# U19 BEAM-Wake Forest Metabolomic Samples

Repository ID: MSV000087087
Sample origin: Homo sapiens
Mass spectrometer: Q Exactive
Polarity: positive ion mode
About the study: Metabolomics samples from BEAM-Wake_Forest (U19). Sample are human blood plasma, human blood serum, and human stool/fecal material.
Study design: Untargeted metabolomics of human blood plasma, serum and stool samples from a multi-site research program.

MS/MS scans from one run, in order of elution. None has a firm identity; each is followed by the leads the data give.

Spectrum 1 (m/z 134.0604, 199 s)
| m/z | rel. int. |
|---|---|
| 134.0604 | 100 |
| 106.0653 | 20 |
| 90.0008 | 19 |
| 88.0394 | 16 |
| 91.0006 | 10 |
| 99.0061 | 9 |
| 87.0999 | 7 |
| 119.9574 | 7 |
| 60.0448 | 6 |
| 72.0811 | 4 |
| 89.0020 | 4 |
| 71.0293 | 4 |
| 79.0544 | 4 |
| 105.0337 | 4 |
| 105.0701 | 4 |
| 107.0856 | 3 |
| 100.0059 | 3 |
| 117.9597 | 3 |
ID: Likely formula C8H7NO ([M+H]+, ion C8H8NO+).

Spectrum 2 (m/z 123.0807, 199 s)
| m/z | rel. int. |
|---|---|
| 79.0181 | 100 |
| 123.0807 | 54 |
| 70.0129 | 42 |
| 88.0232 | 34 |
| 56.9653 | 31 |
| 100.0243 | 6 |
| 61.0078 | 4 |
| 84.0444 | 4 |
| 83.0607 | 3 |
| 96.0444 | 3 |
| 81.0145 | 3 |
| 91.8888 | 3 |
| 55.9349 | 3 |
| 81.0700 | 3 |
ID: Composition C8H11O+; not identified further. May be an in-source fragment.

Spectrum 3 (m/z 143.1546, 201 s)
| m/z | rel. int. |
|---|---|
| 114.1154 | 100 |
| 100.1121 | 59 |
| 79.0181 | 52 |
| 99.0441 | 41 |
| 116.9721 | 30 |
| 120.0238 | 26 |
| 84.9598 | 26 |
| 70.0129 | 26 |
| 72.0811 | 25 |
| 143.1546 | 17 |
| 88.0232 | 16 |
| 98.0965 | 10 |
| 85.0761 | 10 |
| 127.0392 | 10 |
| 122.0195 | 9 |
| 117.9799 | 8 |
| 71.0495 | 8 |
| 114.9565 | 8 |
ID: Likely formula C8H18N2 ([M+H]+, ion C8H19N2+).

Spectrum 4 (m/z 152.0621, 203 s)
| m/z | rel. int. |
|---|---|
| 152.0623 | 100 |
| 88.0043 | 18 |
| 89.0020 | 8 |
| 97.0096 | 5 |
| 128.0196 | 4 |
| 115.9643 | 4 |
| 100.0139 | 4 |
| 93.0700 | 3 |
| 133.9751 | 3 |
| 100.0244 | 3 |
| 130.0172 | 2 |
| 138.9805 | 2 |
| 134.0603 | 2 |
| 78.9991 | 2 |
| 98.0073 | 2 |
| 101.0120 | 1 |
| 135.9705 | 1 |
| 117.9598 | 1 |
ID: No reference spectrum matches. No confident formula.

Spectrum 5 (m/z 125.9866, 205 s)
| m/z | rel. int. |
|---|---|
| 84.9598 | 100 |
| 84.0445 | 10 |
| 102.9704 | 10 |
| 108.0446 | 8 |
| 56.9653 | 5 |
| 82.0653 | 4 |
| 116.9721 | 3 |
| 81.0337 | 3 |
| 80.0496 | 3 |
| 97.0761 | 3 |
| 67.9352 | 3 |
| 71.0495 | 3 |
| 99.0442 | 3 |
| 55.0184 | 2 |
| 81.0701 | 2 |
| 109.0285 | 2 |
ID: Reads as calcium adduct ion (CaC3H4NO2+).

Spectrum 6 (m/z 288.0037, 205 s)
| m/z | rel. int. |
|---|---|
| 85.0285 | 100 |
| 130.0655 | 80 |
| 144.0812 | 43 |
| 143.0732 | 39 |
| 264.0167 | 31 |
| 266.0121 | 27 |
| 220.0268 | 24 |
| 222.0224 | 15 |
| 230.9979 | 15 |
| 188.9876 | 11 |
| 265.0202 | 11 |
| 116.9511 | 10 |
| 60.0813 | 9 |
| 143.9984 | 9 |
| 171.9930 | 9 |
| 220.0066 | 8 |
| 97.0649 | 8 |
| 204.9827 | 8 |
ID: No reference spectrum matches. No confident formula. Fragments with one fitting formula: 85.0285 C4H5O2+, 60.0813 C3H10N+.

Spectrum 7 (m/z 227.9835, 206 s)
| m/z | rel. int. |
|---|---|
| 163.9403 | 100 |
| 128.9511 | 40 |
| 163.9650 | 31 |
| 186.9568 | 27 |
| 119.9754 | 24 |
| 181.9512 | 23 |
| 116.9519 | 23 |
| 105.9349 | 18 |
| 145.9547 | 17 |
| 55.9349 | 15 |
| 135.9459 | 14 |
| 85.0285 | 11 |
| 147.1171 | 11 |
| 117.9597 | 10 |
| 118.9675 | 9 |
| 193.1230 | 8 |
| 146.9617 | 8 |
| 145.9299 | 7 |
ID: Likely inorganic or metal-containing ion.

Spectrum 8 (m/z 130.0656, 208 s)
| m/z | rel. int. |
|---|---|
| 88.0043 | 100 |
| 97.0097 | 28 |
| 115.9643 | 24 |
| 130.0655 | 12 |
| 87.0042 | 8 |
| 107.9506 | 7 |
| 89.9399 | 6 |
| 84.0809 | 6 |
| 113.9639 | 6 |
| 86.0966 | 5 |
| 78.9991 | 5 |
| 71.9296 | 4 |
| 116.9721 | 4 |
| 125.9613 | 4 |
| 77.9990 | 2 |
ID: Tentative composition C9H8N+. May be an in-source fragment. Much of the strong signal is not assigned to this ion.

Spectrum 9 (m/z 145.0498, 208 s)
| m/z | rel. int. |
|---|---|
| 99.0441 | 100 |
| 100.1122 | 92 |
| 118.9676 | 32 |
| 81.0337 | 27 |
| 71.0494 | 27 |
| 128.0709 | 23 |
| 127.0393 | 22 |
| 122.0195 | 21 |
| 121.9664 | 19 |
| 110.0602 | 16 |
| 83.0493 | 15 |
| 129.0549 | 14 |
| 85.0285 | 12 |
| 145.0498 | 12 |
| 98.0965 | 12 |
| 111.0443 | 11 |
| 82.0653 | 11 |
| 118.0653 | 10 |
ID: Composition C6H9O4+; not identified further.

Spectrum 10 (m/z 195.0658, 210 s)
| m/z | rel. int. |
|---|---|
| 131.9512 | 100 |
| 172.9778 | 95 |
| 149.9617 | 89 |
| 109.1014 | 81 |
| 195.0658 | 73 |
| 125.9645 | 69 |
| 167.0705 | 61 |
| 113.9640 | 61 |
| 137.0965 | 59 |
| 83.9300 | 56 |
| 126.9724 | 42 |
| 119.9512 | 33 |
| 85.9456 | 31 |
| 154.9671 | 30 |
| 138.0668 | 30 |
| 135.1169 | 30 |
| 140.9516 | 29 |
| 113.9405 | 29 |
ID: Tentative composition C10H11O4+. May be an in-source fragment. Much of the strong signal is not assigned to this ion.

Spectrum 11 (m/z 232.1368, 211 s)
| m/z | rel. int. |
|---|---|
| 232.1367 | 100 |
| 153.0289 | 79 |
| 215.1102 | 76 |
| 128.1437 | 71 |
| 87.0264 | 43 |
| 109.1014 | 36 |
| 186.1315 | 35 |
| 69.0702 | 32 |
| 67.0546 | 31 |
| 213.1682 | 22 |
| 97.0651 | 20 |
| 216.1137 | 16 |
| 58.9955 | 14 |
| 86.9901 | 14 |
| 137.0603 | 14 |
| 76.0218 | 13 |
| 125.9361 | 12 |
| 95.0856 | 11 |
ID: Likely formula C11H21NO2S ([M+H]+, ion C11H22NO2S+).
Ranked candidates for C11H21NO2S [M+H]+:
  0.48 2-heptyl-1,3-thiazolidine-4-carboxylic acid, CCCCCCCC1NC(C(=O)O)CS1
  0.52 other
Annotated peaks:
  232.1367: precursor
  215.1102: C11H19O2S+ (NH3 lost)
  186.1315: C10H20NS+ (CH2O2 lost)
  128.1437: C8H18N+
  109.1014: C8H13+
  97.0651: C6H9O+
  95.0856: C7H11+
  87.0264: C4H7S+
  86.9901: C3H3OS+
  76.0218: C2H6NS+
  69.0702: C5H9+
  67.0546: C5H7+
  58.9955: C2H3S+

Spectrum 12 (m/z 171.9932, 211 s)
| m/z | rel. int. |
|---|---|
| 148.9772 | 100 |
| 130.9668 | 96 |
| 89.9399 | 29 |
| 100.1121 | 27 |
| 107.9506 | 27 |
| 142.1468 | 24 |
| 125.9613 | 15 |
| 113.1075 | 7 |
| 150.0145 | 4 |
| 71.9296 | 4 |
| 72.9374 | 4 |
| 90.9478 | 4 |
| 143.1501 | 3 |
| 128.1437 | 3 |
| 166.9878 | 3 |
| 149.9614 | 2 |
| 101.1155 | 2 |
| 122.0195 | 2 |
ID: Likely inorganic or metal-containing ion.

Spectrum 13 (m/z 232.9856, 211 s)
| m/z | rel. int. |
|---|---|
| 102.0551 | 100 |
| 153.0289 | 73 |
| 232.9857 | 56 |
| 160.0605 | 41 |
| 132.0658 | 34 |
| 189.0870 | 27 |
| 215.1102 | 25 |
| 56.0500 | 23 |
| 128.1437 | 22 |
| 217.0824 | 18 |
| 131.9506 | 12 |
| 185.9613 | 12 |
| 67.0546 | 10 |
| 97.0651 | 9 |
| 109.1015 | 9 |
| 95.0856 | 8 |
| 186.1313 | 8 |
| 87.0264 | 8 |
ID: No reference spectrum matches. No confident formula. Losses from the precursor: SO3 to 153.0289.

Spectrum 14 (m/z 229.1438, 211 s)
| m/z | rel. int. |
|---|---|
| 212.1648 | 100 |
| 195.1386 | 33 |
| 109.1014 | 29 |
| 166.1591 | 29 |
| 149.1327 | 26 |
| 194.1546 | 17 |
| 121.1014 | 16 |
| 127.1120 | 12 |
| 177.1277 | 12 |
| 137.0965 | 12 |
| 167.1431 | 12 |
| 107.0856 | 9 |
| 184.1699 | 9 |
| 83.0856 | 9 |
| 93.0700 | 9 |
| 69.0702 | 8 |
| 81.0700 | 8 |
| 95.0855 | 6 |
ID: Likely formula C12H20O4 ([M+H]+, ion C12H21O4+).

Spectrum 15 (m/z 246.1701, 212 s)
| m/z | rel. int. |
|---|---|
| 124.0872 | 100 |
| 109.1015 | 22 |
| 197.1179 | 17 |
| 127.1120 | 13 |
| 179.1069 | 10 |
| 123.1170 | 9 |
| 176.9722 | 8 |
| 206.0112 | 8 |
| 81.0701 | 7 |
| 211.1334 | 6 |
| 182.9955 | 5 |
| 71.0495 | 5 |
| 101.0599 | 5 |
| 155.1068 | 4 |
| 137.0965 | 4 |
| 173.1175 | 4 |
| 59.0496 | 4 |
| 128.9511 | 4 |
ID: Likely formula C12H20O4 ([M+NH4]+, ion C12H24NO4+).

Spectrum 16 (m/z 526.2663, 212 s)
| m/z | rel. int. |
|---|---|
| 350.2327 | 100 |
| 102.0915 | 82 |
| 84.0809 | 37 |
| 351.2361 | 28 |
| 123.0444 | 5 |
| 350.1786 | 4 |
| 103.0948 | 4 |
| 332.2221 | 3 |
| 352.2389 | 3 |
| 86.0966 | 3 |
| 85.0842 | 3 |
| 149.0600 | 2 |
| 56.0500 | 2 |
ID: Tentative composition C26H40NO10+. The call may need more than this one scan.
Annotated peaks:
  350.2327: C20H32NO4+
  123.0444: C7H7O2+

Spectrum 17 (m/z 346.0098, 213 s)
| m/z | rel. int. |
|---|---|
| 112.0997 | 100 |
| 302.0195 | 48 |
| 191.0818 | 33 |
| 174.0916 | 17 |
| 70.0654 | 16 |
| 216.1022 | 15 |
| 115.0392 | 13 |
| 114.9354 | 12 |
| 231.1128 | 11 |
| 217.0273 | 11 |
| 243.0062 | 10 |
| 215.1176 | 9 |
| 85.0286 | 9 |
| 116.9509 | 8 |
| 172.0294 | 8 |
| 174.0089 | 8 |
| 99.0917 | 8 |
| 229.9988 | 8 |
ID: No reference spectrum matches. No confident formula. Losses from the precursor: CO2 to 302.0195. Fragments with one fitting formula: 115.0392 C5H7O3+, 99.0917 C5H11N2+, 85.0286 C4H5O2+, 70.0654 C4H8N+.

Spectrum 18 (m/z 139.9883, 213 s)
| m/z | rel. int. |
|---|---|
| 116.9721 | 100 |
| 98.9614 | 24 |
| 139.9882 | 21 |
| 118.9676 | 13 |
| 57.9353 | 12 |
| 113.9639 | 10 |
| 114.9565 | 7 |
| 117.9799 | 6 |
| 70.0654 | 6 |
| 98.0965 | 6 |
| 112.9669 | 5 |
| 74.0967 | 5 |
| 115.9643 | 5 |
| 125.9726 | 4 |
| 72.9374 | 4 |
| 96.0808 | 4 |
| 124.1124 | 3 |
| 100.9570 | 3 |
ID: Likely inorganic or metal-containing ion.

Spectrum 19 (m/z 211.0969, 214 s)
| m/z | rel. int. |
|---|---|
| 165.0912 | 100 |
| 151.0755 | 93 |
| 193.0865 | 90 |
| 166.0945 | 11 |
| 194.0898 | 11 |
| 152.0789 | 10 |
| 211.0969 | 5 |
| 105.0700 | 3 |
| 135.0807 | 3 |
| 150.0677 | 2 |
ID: Tentatively 3-(3,5-dimethoxyphenyl)propanoic acid, COc1cc(CCC(=O)O)cc(OC)c1 or a related isomer (C11H14O4, [M+H]+).
Ranked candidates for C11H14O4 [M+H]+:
  0.38 3-(3,5-dimethoxyphenyl)propanoic acid, COc1cc(CCC(=O)O)cc(OC)c1
  0.62 other
Annotated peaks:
  211.0969: precursor
  193.0865: C11H13O3+ (H2O lost)
  165.0912: C10H13O2+ (CH2O2 lost)
  151.0755: C9H11O2+ (C2H4O2 lost)

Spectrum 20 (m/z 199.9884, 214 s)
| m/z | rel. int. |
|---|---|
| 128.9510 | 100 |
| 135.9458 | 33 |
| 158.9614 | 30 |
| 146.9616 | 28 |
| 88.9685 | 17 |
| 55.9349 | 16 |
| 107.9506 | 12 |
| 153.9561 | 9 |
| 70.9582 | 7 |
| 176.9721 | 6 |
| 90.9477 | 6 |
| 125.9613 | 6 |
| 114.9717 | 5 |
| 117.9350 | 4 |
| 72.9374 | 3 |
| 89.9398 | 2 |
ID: Likely inorganic or metal-containing ion.

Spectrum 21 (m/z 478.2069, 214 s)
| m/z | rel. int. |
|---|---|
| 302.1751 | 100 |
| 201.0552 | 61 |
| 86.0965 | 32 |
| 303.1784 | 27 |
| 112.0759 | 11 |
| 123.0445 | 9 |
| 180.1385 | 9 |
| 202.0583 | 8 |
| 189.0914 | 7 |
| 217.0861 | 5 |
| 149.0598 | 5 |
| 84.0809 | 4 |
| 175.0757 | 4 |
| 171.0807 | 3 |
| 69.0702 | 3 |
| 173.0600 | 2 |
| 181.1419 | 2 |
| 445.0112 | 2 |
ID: Likely formula C24H31NO9 ([M+H]+, ion C24H32NO9+).
Annotated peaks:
  302.1751: C18H24NO3+
  217.0861: C13H13O3+
  201.0552: C12H9O3+
  189.0914: C12H13O2+
  180.1385: C11H18NO+
  149.0598: C9H9O2+
  123.0445: C7H7O2+
  112.0759: C6H10NO+
  86.0965: C5H12N+
  84.0809: C5H10N+

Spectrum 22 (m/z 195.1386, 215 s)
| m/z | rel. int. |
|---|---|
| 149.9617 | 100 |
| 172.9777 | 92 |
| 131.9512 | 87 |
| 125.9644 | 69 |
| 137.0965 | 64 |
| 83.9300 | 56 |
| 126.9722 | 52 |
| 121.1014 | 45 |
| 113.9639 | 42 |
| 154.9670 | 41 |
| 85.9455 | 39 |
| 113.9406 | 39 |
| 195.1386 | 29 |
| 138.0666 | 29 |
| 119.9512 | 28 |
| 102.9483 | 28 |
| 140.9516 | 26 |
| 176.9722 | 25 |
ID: Tentative composition C12H19O2+. Much of the strong signal is not assigned to this ion.

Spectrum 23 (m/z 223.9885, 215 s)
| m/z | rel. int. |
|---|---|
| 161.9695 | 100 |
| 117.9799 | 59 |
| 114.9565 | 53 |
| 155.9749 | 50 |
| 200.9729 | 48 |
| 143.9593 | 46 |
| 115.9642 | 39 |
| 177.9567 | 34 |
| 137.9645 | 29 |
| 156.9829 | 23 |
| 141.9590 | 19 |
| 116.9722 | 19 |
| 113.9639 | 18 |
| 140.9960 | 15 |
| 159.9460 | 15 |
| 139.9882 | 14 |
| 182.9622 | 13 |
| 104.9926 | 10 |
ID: Likely inorganic or metal-containing ion.

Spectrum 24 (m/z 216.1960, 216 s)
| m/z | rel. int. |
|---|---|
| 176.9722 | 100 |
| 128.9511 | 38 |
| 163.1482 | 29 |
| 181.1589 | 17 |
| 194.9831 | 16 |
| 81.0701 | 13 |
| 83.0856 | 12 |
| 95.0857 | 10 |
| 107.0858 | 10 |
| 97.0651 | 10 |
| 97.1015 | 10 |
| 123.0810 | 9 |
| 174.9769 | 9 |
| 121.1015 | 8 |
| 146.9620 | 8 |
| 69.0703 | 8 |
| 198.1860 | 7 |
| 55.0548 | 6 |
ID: Composition C12H26NO2+; not identified further. Much of the strong signal is not assigned to this ion.

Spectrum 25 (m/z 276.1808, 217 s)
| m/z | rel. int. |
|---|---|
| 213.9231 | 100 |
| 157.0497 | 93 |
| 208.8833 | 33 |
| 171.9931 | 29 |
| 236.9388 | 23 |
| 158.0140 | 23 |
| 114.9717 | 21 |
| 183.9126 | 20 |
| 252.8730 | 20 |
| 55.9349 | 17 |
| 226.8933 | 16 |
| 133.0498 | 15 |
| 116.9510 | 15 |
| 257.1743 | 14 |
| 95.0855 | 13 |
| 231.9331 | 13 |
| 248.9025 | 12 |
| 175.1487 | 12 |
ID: Tentative composition C13H26NO5+. A better scan would help confirm this. Much of the strong signal is not assigned to this ion.
